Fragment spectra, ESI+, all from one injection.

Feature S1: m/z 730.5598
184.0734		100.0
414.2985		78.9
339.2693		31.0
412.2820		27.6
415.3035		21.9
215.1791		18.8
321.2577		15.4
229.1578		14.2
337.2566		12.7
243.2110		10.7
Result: Unknown. Eluted at 857 s.

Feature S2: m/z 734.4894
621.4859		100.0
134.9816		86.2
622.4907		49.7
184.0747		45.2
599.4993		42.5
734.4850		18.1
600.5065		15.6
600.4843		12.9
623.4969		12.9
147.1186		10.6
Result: Unassigned. Eluted at 901 s.

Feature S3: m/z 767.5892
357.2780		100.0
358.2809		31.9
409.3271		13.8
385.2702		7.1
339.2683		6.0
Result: Tentatively CC(CCC(=O)OC1CCC2(C)C(CCC3C2CC(O)C2(C)C(C(C)CCC(=O)O)CCC32)C1)C1CCC2C3CCC4CC(O)CCC4(C)C3CC(O)C12C or a related isomer (C48H78O7, [M+H]+). Likely class: Steroids and steroid derivatives. Eluted at 779 s.
Structure candidates for C48H78O7 [M+H]+, most likely first: CC(CCC(=O)OC1CCC2(C)C(C1)CC(O)C1C2CCC2(C)C(C(C)CCC(=O)O)CCC12)C1CCC2C3C(O)CC4CC(O)CCC4(C)C3CCC12C, p=12%; CC(CCC(=O)OC1CCC2(C)C(CCC3C2CC(O)C2(C)C(C(C)CCC(=O)O)CCC32)C1)C1CCC2C3CCC4CC(O)CCC4(C)C3CC(O)C12C, p=8%; CC(CCC(=O)O)C1CCC2C3C(O)CC4CC(OC(=O)CCC(C)C5CCC6C7CCC8CC(O)CCC8(C)C7CC(O)C56C)CCC4(C)C3CCC12C, p=3%; CC(CCC(=O)OC1CCC2(C)C(C1)CC(O)C1C2CCC2(C)C(C(C)CCC(=O)O)CCC12)C1CCC2C3CC(O)C4CC(O)CCC4(C)C3CCC12C, p=3%; CC(CCC(=O)OC1CC2CC(O)CCC2(C)C2CCC3(C)C(C(C)CCC(=O)O)CCC3C12)C1CCC2C3C(O)CC4CC(O)CCC4(C)C3CCC12C, p=3%; something else, p=71%
Fragment ions: 357.2780 = C24H37O2+; 339.2683 = C24H35O+

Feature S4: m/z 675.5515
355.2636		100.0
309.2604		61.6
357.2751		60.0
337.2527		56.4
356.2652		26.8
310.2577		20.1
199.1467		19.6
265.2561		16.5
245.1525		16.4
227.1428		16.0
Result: Not annotated. Eluted at 891 s.

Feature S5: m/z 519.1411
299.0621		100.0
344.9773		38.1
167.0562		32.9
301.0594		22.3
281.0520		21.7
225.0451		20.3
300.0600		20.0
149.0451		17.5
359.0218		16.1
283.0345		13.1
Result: By mass alone: 167.0562 C6H7N4O2+. Eluted at 731 s.

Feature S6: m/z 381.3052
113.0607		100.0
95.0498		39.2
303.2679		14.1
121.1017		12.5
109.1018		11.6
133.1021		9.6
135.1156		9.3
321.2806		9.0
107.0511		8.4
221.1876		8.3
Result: By mass alone: 121.1017 C9H13+, 109.1018 C8H13+. Eluted at 694 s.

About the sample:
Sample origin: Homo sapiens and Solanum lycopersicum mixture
MS platform: maXis
Preparation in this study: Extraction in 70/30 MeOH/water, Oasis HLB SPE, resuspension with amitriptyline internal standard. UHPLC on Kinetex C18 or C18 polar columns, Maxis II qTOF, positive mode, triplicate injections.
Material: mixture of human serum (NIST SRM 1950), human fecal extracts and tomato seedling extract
Extract: 70/30 methanol/water, SPE Oasis HLB
Serum percent: 0
Data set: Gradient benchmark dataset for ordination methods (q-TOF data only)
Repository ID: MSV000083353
